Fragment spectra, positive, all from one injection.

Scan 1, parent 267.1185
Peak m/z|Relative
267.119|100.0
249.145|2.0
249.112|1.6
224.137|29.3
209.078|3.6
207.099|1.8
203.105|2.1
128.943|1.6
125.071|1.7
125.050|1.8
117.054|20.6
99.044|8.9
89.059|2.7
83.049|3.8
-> By mass alone: 117.054 C5H9O3+, 99.044 C5H7O2+, 89.059 C4H9O2+. No confident formula. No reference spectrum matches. It comes off at 1.3 min.

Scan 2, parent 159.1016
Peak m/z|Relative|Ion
159.102|100.0|C8H15O3+ (precursor)
146.961|4.4|
142.123|6.4|
141.091|21.9|C8H13O2+
135.945|5.3|
131.085|7.1|
128.951|9.5|
115.075|5.2|C6H11O2+
100.112|16.1|
99.044|46.3|C5H7O2+
97.065|20.6|C6H9O+
89.023|8.9|C3H5O3+
87.044|4.5|C4H7O2+
79.054|21.8|C6H7+
-> C8H15O3+; most likely C8H14O3 as [M+H]+. No structure assigned. It comes off at 1.3 min.

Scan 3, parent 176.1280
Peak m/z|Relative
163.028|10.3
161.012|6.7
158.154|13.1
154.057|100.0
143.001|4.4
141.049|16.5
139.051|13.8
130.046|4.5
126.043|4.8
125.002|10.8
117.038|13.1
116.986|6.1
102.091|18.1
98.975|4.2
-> Ion formula C8H18NO3+; adduct and structure open. A better scan would help confirm this. It comes off at 1.3 min.

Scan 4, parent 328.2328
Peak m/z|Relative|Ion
283.174|40.1|C12H27O7+
265.163|9.7|
159.102|12.0|C8H15O3+
157.086|7.6|C8H13O3+
141.091|14.9|C8H13O2+
131.070|6.1|C6H11O3+
127.075|16.6|C7H11O2+
115.076|9.5|C6H11O2+
113.060|12.6|C6H9O2+
101.060|18.8|C5H9O2+
89.060|10.7|C4H9O2+
87.044|11.6|C4H7O2+
85.065|6.5|C5H9O+
83.049|100.0|C5H7O+
-> C14H34NO7+; most likely C14H30O7 as [M+NH4]+. No structure assigned. Class: Organooxygen compounds. A better scan would help confirm this. It comes off at 1.3 min.
Ranked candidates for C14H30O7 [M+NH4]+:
CCOCCOCCOCCOCCOCCOCCO, p=0.31
CCC(O)COCCOCCOCCOCCOCCO, p=0.03
not listed, p=0.66

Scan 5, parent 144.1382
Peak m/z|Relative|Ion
144.138|100.0|C8H18NO+ (precursor)
126.128|47.3|C8H16N+
120.981|3.1|
109.101|29.4|C8H13+
102.970|6.7|
102.091|2.7|C5H12NO+
98.060|2.2|
88.076|2.2|C4H10NO+
86.096|2.0|C5H12N+
85.065|2.0|C5H9O+
84.960|34.4|
84.081|4.7|C5H10N+
83.086|3.6|C6H11+
81.070|3.8|C6H9+
-> C8H18NO+; most likely C8H17NO as [M+H]+. No structure assigned. It comes off at 1.4 min.

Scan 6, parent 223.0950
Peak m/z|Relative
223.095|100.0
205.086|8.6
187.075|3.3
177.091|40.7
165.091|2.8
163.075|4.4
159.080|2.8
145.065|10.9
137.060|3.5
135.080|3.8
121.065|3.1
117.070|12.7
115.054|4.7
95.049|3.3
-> Ion formula probably C10H16NaO4+. A better scan would help confirm this. It comes off at 1.4 min.

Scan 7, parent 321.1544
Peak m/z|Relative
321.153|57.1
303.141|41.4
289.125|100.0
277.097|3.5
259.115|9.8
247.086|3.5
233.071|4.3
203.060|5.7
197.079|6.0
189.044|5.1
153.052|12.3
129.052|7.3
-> Ion formula C14H25O8+; adduct and structure open. A better scan would help confirm this. It comes off at 1.4 min.

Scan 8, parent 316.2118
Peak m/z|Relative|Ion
316.212|86.8|C16H30NO5+ (precursor)
216.123|100.0|C10H18NO4+
176.092|22.7|C7H14NO4+
159.065|27.7|C7H11O4+
144.065|3.2|
123.117|3.4|
115.039|6.2|C5H7O3+
102.091|6.2|C5H12NO+
99.044|6.9|C5H7O2+
85.065|6.3|C5H9O+
84.081|5.1|C5H10N+
-> Tentatively COC(=O)CCC(=O)OCCN1C(C)(C)CC(O)CC1(C)C (C16H29NO5, [M+H]+). It comes off at 1.4 min.
Ranked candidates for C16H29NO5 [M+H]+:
COC(=O)CCC(=O)OCCN1C(C)(C)CC(O)CC1(C)C, p=0.66
C=C(CC(=O)OC)OOCCN1C(C)(C)CC(O)CC1(C)C, p=0.06
COC(=O)CCC(=O)OCCN1C(C)(C)CCC(O)C1(C)C, p=0.03
not listed, p=0.25

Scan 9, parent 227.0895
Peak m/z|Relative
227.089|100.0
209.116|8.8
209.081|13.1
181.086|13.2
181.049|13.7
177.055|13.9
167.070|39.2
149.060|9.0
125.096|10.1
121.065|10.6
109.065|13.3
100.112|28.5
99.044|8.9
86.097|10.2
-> By mass alone: 125.096 C8H13O+, 121.065 C8H9O+, 99.044 C5H7O2+. No confident formula. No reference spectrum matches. It comes off at 1.5 min.

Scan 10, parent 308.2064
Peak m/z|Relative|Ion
308.208|100.0|C14H30NO6+ (precursor)
217.143|62.4|C11H21O4+
193.144|3.4|C9H21O4+
175.134|6.5|
159.102|3.8|C8H15O3+
157.123|6.7|C9H17O2+
134.081|73.6|C5H12NO3+
117.091|7.6|C6H13O2+
116.071|35.7|C5H10NO2+
101.060|4.1|C5H9O2+
99.080|52.0|C6H11O+
85.065|2.7|
83.086|5.3|C6H11+
81.070|23.0|C6H9+
-> Ion formula probably C14H30NO6+. It comes off at 1.5 min.

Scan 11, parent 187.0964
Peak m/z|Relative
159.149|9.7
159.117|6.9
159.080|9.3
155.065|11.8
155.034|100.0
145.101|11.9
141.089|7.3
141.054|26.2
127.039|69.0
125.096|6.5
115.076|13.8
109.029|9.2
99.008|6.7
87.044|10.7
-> C9H15O4+; most likely C9H14O4 as [M+H]+. No structure assigned. It comes off at 1.5 min.

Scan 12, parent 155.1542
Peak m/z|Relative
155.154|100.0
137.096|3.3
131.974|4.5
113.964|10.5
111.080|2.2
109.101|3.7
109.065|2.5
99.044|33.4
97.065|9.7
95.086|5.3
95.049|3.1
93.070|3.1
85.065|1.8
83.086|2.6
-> Ion formula C9H19N2+; adduct and structure open. This ion alone may not settle the call. It comes off at 1.5 min.

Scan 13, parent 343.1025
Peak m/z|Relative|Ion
325.092|10.4|C15H17O8+
181.049|100.0|C9H9O4+
155.070|5.7|C8H11O3+
140.047|9.6|
109.028|5.7|C6H5O2+
85.029|5.2|C4H5O2+
81.034|14.4|C5H5O+
-> Tentatively COc1cc(C(=O)OCC2OC(O)C(O)C(O)C2O)cc(OC)c1O or a related isomer (C15H20O10, [M+H-H2O]+). Class: Tannins. It comes off at 1.6 min.
Ranked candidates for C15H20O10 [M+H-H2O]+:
COc1cc(C(=O)OCC2OC(O)C(O)C(O)C2O)cc(OC)c1O, p=0.59
Benzoic acid + 1O, 2MeO, O-Hex, COc1cc(C(=O)OC2OC(CO)C(O)C(O)C2O)cc(OC)c1O, p=0.05
not listed, p=0.36

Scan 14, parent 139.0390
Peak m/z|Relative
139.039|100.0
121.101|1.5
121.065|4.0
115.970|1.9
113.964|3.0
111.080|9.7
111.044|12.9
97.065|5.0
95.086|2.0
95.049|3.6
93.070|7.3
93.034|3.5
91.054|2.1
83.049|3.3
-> Ion formula C7H7O3+; adduct and structure open. It comes off at 1.6 min.

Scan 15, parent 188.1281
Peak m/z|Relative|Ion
188.128|13.3|C9H18NO3+ (precursor)
170.154|3.6|
142.123|81.1|C8H16NO+
129.091|16.1|C7H13O2+
128.107|5.4|C7H14NO+
115.112|100.0|C7H15O+
99.080|81.5|C6H11O+
97.101|39.1|C7H13+
-> Tentatively 2-amino-4-oxononanoic acid, CCCCCC(=O)CC(N)C(=O)O (C9H17NO3, [M+H]+). It comes off at 1.7 min.
Ranked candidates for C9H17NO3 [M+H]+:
2-amino-4-oxononanoic acid, CCCCCC(=O)CC(N)C(=O)O, p=0.52
not listed, p=0.48

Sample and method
Organism listed for the study: Homo sapiens
Mass spectrometer: Q Exactive
Sample: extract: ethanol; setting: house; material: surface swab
Dataset: Homechem LCMS data
